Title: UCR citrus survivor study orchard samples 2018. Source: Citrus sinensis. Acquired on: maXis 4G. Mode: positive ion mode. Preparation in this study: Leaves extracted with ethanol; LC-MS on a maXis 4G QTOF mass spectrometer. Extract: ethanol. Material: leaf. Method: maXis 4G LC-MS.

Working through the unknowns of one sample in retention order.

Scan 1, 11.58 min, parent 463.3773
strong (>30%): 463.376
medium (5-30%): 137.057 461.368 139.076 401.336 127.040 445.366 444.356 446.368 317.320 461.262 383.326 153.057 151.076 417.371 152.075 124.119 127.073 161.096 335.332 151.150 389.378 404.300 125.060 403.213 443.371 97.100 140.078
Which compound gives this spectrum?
Best ion formula, uncertain: C29H51O4+.

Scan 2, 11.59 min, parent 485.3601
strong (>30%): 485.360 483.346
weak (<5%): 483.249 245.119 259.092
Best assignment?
Ion formula C29H50NaO4+; adduct and structure open. This ion alone may not settle the call.

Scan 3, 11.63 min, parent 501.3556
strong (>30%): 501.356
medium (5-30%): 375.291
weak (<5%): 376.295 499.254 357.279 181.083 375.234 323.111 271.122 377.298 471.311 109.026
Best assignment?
Best ion formula, uncertain: C29H50NaO5+. This ion alone may not settle the call.

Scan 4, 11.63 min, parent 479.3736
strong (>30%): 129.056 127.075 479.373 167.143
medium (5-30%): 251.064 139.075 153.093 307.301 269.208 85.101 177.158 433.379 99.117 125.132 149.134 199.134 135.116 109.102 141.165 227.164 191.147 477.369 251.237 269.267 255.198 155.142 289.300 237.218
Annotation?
Best ion formula, uncertain: C29H51O5+. A better scan would help confirm this.

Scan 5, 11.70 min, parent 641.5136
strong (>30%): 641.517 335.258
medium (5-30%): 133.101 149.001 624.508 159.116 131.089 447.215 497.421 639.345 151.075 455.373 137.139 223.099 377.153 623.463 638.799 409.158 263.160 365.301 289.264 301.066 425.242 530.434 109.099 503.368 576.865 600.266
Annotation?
Best ion formula, uncertain: C41H69O5+.

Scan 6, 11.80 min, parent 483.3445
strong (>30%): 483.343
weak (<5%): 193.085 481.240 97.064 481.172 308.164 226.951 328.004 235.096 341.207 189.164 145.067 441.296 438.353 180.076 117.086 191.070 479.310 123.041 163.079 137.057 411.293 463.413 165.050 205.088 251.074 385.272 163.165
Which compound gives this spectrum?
Best ion formula, uncertain: C29H48NaO4+. This ion alone may not settle the call.

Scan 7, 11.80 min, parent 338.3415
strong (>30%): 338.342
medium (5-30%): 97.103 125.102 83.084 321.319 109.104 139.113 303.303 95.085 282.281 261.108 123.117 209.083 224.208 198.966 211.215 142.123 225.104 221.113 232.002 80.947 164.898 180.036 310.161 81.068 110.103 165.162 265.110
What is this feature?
Best ion formula, uncertain: C22H44NO+.

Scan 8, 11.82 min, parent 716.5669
strong (>30%): 554.515 [C34H68NO4+ (C6H10O5 lost)] 536.501 555.519
medium (5-30%): 282.281 264.272 272.258 [C16H34NO2+] 534.490 [C34H64NO3+ (C6H14O6 lost)] 556.519 587.500 254.258 713.504 537.498 485.358 262.251 247.235 179.071 [C10H11O3+] 713.577 237.115 465.244
weak (<5%): 210.084 236.279 279.123 [C15H19O5+] 145.028 [C9H5O2+] 580.141 419.317 194.111 280.178 696.552
Identity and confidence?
Probably HexCer 34:1;O3, C40H77NO9, as [M+H]+. Estimated probability 0.75.

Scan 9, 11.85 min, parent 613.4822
strong (>30%): 613.485 [precursor] 335.258 [C21H35O3+]
medium (5-30%): 423.358 261.224 595.465 424.367 135.117 [C10H15+] 147.117 [C11H15+] 333.246 107.085 [C8H11+] 109.101 [C8H13+] 121.100 163.149 336.267 [C21H36O3+•] 133.101 [C10H13+] 81.068 159.119 596.471 171.116 [C13H15+] 95.086 [C7H11+] 149.133 [C11H17+]
weak (<5%): 187.151 131.086 [C10H11+] 337.262 403.325 119.084 259.205 [C18H27O+] 262.230
What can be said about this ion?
Likely formula C39H64O5 ([M+H]+, ion C39H65O5+). Class: Glycerolipids. A better scan would help confirm this. Estimated probability 0.91.

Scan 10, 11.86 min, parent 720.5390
strong (>30%): 720.539 [precursor]
medium (5-30%): 148.999 597.484 [C37H66NaO4+ (C3H9NO4 lost)] 599.500 [C37H68NaO4+ (C3H7NO4 lost)] 573.489 [C37H65O4+ (C3H10NNaO4 lost)] 717.533 598.492 [C37H67NaO4+•] 717.580 307.159 558.475 147.044 [C9H7O2+] 125.132 [C9H17+] 597.087 575.496 183.042 195.096 226.962 297.164 [C23H21+]
weak (<5%): 279.122 [C15H19O5+] 310.104 465.369 574.499 293.111 325.150 600.517 [C35H70NO6+ (C5H5NaO2 lost)] 181.124 494.331 85.102 [C6H13+]
Identity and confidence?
Probably HexCer 34:2;O2, C40H75NO8, as [M+Na]+. This ion alone may not settle the call. Estimated probability 0.82.

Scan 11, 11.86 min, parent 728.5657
strong (>30%): 147.044 [C9H7O2+] 276.269 [C19H34N+] 599.507 262.255 710.555 [C41H76NO8+ (H2O lost)]
medium (5-30%): 548.507 711.569 601.521 [C39H69O4+ (C2H9NO5 lost)] 726.426 563.470 [C38H61NO2+•] 530.498 531.499 [C32H67O5+ (C9H11NO4 lost)] 725.566 339.293 [C24H37N+•] 549.516 485.357 148.046 264.271 600.512 119.084 107.086 [C8H11+] 248.238 [C17H30N+] 403.182 685.433 250.248 443.297 598.494 259.252
Annotation?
Best ion formula, uncertain: C41H78NO9+. Class: Sphingolipids. Estimated probability 0.88.

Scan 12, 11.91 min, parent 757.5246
strong (>30%): 757.524 [precursor] 479.302 [C27H43O7+] 335.257 [C21H35O3+] 573.489 [C37H65O4+ (C8H8O5 lost)] 177.053
medium (5-30%): 739.516 [C45H71O8+ (H2O lost)] 575.501 [C37H67O4+ (C8H6O5 lost)] 149.133 [C11H17+] 157.101 [C12H13+] 109.101 [C8H13+] 121.101 [C9H13+] 261.223 119.087 740.515 147.117 [C11H15+] 498.380 133.104 207.100 95.087 145.101 [C11H13+] 722.517 703.480 [C41H67O9+ (C4H6 lost)] 721.504 [C45H69O7+ (2 H2O lost)] 325.132 135.119 189.095 275.171 179.087
What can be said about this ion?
Best ion formula, uncertain: C45H73O9+. Estimated probability 0.82.

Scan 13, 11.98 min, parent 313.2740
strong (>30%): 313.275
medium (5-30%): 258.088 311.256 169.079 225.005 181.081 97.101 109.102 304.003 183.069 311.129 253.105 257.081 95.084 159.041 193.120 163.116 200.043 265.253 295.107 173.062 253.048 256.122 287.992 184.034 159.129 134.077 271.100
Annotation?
Best ion formula, uncertain: C19H37O3+.

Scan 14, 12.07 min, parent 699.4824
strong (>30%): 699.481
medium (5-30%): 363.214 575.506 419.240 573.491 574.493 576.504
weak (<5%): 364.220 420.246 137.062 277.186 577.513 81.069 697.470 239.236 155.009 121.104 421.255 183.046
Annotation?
Best ion formula, uncertain: C40H68NaO8+. A better scan would help confirm this.

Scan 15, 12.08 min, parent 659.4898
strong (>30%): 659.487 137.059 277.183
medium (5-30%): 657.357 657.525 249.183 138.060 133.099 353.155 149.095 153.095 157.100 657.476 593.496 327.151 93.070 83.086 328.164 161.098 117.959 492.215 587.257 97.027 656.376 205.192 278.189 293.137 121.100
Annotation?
Best ion formula, uncertain: C40H67O7+. A better scan would help confirm this.

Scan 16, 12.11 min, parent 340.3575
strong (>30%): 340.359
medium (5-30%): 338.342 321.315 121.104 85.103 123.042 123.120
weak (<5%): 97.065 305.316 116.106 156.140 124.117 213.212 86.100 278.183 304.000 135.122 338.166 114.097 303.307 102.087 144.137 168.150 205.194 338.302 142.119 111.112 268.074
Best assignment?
Best ion formula, uncertain: C22H46NO+.

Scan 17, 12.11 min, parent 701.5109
strong (>30%): 575.502 [C37H67O4+ (C2H7O4P lost)] 573.492
medium (5-30%): 576.508 574.487 95.085 [C7H11+] 699.479 183.044 [C12H7O2+] 81.069 577.506 337.269 317.246 [C21H33O2+]
weak (<5%): 699.532 109.101 [C8H13+] 239.235 313.276 161.132 135.118 207.027 243.209 85.101 201.054 123.116 578.506 83.084 264.245 99.117 699.329
Which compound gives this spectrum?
Likely 1-palmitoyl-2-linoleoyl-glycero-3-phosphoethanol, CCCCCC=CCC=CCCCCCCCC(=O)OC(COC(=O)CCCCCCCCCCCCCCC)COP(=O)(O)OCC or a close isomer (C39H73O8P, [M+H]+). Class: Glycerophospholipids. A better scan would help confirm this. Estimated probability 0.70.
Structure candidates for C39H73O8P [M+H]+, most likely first: 1-palmitoyl-2-linoleoyl-glycero-3-phosphoethanol, CCCCCC=CCC=CCCCCCCCC(=O)OC(COC(=O)CCCCCCCCCCCCCCC)COP(=O)(O)OCC 0.17; CCCCCCCC=CCCCCCCCC(=O)OCC(COP(=O)(O)OCC)OC(=O)CCCCCCCC=CCCCCCCC 0.03; CCCCCC=CCC=CCCCCCCCC(=O)OCC(COP(=O)(O)OCC)OC(=O)CCCCCCCCCCCCCCC 0.03; CCCCC=CCC=CCCCCCCCC(=O)OC(COC(=O)CCCCCCCCCCCCCCCC)COP(=O)(O)OCC 0.03; not listed 0.74

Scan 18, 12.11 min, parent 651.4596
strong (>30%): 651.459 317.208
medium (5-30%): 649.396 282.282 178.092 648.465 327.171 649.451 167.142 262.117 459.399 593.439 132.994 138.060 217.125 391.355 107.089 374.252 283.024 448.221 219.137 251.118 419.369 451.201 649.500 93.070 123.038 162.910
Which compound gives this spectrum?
Best ion formula, uncertain: C39H64NaO6+. This ion alone may not settle the call.

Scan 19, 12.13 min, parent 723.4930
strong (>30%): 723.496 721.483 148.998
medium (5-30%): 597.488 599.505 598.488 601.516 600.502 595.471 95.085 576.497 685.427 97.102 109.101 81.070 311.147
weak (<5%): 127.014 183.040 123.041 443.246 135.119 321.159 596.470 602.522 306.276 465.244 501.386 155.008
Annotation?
Best ion formula, uncertain: C41H72O8P+. A better scan would help confirm this.
